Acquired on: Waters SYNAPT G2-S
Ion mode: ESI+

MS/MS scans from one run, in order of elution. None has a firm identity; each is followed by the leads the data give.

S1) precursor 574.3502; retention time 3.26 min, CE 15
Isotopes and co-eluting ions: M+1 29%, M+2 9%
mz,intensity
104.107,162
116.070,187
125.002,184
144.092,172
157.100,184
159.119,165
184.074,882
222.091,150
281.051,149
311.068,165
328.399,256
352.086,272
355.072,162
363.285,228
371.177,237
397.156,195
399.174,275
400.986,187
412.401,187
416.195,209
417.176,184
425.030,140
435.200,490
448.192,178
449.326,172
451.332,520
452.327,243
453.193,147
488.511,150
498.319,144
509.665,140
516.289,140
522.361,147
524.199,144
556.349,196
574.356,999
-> By mass alone: 116.070 C5H10NO2+, 104.107 C5H14NO+. Possible markers: 104.107 (choline). Formula: undetermined. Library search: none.

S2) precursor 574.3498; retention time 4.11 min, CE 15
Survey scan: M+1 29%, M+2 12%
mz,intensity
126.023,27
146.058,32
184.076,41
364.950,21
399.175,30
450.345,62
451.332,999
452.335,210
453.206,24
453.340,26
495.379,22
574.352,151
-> Tentative formulas, best first: C29H53NO8P+ (score 0.43, explains 67%). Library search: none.

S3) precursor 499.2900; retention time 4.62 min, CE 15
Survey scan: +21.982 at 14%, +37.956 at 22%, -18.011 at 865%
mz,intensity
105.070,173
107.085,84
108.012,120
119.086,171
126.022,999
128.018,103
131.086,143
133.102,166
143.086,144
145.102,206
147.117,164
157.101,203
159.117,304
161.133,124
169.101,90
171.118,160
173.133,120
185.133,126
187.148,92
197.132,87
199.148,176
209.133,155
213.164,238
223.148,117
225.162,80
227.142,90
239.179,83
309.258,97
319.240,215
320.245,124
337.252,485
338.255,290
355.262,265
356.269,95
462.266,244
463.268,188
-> Ion C26H44NO6S+, likely [M+H-H2O]+ of C26H45NO7S; structure open. Likely class: Steroids and steroid derivatives. The selected precursor is its M+1 isotope peak.
